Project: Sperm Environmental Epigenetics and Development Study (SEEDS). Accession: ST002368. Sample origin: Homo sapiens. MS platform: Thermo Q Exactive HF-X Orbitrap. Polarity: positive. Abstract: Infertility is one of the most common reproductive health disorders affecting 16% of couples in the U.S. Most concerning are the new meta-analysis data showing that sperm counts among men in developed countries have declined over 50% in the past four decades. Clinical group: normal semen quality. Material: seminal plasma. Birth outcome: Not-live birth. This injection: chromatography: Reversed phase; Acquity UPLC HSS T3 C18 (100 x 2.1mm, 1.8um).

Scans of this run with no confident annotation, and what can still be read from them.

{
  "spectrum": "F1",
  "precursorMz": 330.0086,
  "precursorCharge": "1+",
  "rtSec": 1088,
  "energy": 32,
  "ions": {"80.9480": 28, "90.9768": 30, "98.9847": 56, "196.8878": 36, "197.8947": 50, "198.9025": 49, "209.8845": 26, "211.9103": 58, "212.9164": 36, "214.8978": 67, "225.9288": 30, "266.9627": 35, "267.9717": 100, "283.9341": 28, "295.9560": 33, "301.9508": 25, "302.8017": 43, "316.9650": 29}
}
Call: Likely inorganic or metal-containing ion.

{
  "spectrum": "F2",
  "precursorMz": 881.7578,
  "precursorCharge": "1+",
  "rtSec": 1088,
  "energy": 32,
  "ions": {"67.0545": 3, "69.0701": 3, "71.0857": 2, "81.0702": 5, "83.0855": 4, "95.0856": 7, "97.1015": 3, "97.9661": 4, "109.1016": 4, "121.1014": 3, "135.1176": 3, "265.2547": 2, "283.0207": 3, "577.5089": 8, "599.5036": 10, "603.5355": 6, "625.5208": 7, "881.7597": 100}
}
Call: Ion C55H102NaO6+, likely [M+Na]+ of C55H102O6; structure open. Class: Glycerolipids. This scan alone may not settle the call.
Assigned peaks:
881.7597: C55H102NaO6+ (precursor)
603.5355: C39H71O4+
135.1176: C10H15+
121.1014: C9H13+
109.1016: C8H13+
97.1015: C7H13+
95.0856: C7H11+
83.0855: C6H11+
81.0702: C6H9+
71.0857: C5H11+
69.0701: C5H9+
67.0545: C5H7+

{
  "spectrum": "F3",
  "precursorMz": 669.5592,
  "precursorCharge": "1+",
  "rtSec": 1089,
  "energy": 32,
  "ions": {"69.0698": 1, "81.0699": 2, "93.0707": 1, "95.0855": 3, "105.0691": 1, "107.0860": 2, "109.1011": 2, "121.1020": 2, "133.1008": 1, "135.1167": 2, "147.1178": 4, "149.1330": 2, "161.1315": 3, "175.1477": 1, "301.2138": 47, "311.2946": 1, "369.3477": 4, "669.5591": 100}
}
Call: Tentatively the lipid CE 18:3 (C45H74O2, [M+Na]+).
Assigned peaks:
669.5591: C45H74NaO2+ (precursor)
301.2138: C18H30NaO2+
149.1330: C11H17+
147.1178: C11H15+
135.1167: C10H15+
109.1011: C8H13+
95.0855: C7H11+

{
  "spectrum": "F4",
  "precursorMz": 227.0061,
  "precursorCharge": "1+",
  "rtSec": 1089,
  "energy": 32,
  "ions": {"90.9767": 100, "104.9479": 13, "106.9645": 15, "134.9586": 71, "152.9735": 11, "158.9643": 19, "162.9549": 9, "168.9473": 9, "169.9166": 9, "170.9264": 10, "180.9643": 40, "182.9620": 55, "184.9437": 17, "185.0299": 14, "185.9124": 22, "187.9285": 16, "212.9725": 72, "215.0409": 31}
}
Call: Likely inorganic or metal-containing ion. The spectrum may be mixed.

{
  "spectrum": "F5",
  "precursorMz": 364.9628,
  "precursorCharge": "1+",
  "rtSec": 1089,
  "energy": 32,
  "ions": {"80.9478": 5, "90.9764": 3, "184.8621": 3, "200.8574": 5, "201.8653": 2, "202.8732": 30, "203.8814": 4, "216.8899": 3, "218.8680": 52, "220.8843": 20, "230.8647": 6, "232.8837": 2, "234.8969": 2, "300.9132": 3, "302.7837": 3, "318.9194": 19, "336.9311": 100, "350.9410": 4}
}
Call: Likely inorganic or metal-containing ion.

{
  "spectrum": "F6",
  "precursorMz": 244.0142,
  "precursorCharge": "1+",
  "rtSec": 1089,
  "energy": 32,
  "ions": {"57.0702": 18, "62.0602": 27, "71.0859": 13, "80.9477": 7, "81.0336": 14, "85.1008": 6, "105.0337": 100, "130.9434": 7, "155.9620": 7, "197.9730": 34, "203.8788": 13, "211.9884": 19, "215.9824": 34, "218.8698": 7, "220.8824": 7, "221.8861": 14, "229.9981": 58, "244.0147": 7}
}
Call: Losses from the precursor: C2H4 to 215.9824, C2H6O to 197.9730. Fragments with one fitting formula: 62.0602 C2H8NO+. No confident formula. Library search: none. The spectrum may be mixed.

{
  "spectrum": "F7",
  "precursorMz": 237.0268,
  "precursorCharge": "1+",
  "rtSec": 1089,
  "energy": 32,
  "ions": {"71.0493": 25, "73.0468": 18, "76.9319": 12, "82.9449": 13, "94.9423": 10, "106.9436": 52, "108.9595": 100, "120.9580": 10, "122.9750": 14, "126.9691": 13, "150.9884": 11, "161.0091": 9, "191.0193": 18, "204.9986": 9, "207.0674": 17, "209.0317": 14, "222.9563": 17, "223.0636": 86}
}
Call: Fragments with one fitting formula: 71.0493 C4H7O+. No confident formula. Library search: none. The spectrum may be mixed.

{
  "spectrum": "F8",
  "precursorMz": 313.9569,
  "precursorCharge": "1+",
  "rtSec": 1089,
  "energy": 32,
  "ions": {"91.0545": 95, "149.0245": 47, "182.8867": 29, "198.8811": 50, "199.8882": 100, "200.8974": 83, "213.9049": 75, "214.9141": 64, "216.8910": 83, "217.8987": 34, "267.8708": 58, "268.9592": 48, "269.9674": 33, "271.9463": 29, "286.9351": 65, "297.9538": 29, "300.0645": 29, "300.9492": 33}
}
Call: Likely inorganic or metal-containing ion.

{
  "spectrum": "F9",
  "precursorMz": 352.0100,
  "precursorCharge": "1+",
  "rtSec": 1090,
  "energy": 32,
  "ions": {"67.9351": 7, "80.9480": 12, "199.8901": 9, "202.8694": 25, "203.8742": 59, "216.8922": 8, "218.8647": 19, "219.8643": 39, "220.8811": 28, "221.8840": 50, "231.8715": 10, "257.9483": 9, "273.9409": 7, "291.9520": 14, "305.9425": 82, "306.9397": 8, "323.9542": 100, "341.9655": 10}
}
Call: Likely inorganic or metal-containing ion.

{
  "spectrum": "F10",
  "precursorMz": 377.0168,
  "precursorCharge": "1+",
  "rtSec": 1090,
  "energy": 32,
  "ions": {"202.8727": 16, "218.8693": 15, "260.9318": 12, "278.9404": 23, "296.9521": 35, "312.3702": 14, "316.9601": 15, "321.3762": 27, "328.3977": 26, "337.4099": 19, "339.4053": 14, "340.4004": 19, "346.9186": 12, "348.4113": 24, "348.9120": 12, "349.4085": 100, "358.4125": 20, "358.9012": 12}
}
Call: Likely inorganic or metal-containing ion.

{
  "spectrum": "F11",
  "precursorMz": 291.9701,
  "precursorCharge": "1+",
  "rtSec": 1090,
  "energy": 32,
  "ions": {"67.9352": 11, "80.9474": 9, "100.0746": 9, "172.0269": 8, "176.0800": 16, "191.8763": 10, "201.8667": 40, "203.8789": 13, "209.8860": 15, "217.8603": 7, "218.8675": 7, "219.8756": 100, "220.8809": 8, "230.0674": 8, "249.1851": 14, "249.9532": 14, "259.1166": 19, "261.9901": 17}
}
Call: Likely inorganic or metal-containing ion.

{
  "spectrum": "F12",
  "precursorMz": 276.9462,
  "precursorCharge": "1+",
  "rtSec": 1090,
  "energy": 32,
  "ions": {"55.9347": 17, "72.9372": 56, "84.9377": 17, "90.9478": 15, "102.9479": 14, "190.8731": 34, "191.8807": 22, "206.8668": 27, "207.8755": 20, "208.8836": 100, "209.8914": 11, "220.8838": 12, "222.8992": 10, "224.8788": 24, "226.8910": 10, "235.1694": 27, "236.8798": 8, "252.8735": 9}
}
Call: Likely inorganic or metal-containing ion. The spectrum may be mixed.

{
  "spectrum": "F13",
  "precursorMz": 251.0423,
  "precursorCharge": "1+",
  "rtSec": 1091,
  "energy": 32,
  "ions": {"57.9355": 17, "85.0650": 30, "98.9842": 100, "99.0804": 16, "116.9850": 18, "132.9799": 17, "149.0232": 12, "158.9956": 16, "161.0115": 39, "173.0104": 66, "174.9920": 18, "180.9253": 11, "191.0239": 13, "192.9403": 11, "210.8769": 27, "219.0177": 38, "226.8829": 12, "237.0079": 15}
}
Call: Fragments with one fitting formula: 99.0804 C6H11O+, 85.0650 C5H9O+. No confident formula. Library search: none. The spectrum may be mixed.

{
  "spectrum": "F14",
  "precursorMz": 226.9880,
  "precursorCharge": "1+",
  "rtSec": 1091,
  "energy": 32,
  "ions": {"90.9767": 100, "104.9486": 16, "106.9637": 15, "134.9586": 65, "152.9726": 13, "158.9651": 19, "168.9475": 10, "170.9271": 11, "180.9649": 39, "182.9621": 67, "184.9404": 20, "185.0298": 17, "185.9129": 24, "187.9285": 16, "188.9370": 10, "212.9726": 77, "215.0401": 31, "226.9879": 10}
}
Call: Likely inorganic or metal-containing ion. The spectrum may be mixed.

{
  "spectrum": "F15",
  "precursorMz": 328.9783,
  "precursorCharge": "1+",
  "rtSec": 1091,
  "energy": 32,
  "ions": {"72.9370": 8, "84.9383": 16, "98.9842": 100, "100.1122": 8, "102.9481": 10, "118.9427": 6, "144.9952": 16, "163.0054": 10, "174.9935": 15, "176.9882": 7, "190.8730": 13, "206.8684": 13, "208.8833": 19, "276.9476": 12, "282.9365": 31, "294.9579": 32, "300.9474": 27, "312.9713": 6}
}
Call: Likely inorganic or metal-containing ion.

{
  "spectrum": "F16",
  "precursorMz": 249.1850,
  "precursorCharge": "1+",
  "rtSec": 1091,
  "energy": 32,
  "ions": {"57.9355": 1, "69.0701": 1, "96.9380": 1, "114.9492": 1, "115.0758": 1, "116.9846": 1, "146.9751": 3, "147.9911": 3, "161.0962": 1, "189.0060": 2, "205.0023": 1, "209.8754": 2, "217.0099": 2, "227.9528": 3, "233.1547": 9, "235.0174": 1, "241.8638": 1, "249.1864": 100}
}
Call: Fragments with one fitting formula: 115.0758 C6H11O2+, 69.0701 C5H9+. No confident formula. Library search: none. The spectrum may be mixed.

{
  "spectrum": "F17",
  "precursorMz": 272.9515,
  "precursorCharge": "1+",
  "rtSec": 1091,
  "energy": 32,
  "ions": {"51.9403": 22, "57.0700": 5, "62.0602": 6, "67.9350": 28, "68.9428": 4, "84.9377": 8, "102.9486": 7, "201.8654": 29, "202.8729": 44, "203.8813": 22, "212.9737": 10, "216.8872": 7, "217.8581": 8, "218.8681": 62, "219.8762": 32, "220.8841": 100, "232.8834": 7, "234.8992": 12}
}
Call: Likely inorganic or metal-containing ion. The spectrum may be mixed.

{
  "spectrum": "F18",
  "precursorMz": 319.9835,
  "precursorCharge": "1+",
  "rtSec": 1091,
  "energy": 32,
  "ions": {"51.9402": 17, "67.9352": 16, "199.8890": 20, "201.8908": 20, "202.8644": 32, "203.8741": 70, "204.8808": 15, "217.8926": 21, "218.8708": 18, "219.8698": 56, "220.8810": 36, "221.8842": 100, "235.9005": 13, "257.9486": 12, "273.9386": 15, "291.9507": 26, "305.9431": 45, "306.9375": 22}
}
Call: Likely inorganic or metal-containing ion.

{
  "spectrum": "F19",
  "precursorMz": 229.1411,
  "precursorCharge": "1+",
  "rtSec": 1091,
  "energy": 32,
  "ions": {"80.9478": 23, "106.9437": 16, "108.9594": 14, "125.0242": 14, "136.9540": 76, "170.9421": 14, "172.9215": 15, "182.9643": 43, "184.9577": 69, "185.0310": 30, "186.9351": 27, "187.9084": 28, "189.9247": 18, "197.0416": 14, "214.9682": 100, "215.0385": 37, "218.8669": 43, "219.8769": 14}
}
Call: Likely inorganic or metal-containing ion. The spectrum may be mixed.

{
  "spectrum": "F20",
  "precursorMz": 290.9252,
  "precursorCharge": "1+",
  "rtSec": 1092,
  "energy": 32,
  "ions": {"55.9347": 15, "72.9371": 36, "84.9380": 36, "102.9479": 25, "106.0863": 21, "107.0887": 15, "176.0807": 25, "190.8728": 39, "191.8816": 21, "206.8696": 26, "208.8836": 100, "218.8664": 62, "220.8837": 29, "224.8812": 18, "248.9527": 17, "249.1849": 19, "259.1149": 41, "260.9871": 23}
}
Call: Likely inorganic or metal-containing ion. The spectrum may be mixed.

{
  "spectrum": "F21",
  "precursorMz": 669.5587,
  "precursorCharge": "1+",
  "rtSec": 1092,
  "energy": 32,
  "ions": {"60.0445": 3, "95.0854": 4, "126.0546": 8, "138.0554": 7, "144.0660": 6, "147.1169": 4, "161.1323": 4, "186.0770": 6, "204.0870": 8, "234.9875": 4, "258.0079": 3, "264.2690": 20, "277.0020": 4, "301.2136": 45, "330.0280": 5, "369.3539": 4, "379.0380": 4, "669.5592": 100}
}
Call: Ion formula C45H74NaO2+; adduct and structure open. This scan alone may not settle the call.

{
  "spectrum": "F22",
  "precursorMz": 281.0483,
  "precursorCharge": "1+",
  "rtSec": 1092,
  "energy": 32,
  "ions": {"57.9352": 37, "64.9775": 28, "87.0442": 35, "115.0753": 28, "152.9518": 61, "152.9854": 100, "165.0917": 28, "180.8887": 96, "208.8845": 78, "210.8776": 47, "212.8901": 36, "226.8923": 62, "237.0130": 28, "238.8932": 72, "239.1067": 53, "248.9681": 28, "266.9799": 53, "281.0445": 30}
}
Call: Likely inorganic or metal-containing ion.

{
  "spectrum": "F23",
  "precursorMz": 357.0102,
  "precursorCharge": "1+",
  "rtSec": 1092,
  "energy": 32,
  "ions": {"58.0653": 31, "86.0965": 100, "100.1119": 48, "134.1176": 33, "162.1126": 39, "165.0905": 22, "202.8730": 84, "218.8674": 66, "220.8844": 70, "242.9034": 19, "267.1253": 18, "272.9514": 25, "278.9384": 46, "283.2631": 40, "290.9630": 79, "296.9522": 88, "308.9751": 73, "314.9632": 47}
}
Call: Likely inorganic or metal-containing ion.

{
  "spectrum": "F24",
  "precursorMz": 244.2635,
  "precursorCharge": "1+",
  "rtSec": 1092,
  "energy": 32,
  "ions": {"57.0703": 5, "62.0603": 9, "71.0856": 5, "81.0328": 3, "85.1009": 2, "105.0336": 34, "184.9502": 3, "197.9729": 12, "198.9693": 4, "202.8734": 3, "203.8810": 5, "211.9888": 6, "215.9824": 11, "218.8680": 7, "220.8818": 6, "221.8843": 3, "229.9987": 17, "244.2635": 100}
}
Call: Ion C15H34NO+, likely [M+H]+ of C15H33NO; structure open. The spectrum may be mixed.

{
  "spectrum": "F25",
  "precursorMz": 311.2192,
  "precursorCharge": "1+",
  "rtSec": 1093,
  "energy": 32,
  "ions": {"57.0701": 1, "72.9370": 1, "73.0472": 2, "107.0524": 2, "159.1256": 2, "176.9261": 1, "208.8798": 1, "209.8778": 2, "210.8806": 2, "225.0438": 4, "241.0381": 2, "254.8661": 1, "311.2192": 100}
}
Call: Reads as magnesium adduct ion (MgC18H32ONa+).
